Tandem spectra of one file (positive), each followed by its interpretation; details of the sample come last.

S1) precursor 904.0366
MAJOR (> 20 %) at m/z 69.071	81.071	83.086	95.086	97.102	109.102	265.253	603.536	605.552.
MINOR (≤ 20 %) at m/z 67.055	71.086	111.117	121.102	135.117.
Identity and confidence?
By mass alone: 111.117 C8H15+, 109.102 C8H13+, 97.102 C7H13+, 95.086 C7H11+, 83.086 C6H11+, 81.071 C6H9+, 71.086 C5H11+, 69.071 C5H9+, 67.055 C5H7+. No confident formula. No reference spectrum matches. The spectrum may be mixed. Eluted at 1361 s. Collision energy 27.5.

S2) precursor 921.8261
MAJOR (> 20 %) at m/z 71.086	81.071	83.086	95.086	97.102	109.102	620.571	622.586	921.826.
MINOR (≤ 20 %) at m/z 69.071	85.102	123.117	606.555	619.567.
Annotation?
Ion formula probably C59H110NaO5+. Another ion of the same compound would help confirm this. Confidence 0.53. The spectrum may be mixed. Eluted at 1480 s. Collision energy 27.5.
Assigned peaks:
- 69.071 C5H9+
- 71.086 C5H11+
- 81.071 C6H9+
- 83.086 C6H11+
- 85.102 C6H13+
- 95.086 C7H11+
- 97.102 C7H13+
- 109.102 C8H13+
- 921.826 precursor

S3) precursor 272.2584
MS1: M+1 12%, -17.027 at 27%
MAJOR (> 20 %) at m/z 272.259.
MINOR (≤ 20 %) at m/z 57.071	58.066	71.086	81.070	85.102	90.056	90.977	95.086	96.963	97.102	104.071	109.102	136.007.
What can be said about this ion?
[M+H]+ of C16H33NO2; a weak lead is 2-(Dodecyldimethylammonio)acetate, CCCCCCCCCCCC[N+](C)(C)CC(=O)[O-] or something close to it. Confidence 0.70. Eluted at 1521 s. Collision energy 27.5.
Assigned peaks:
- 57.071 C4H9+
- 58.066 C3H8N+
- 71.086 C5H11+
- 81.070 C6H9+
- 85.102 C6H13+
- 90.056 C3H8NO2+
- 95.086 C7H11+
- 97.102 C7H13+
- 104.071 C4H10NO2+
- 109.102 C8H13+
- 272.259 precursor
Structure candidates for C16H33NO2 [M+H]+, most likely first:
- 2-(Dodecyldimethylammonio)acetate, CCCCCCCCCCCC[N+](C)(C)CC(=O)[O-], p=0.70
- something else, p=0.30

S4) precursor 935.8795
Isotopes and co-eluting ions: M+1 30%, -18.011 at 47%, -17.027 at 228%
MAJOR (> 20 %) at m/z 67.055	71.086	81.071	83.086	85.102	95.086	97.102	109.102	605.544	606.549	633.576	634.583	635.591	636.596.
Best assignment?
Ion formula probably C58H115N2O6+. Another ion of the same compound would help confirm this. Confidence 0.90. Eluted at 1447 s. Collision energy 27.5.
Assigned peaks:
- 67.055 C5H7+
- 71.086 C5H11+
- 81.071 C6H9+
- 83.086 C6H11+
- 85.102 C6H13+
- 95.086 C7H11+
- 97.102 C7H13+
- 109.102 C8H13+
- 606.549 C38H72NO4+
- 634.583 C40H76NO4+
- 636.596 C40H78NO4+

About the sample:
Species: Homo sapiens
Mass spectrometer: Thermo Q Exactive Orbitrap
Study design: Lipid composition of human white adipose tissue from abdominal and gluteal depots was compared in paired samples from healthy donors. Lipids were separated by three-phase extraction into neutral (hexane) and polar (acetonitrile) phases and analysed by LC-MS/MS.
Sample metadata: clinical group: healthy; extract: hexane phase (neutral lipids); material: adipose tissue; extraction phase: HEX; sample source: Gluteal WAT
Data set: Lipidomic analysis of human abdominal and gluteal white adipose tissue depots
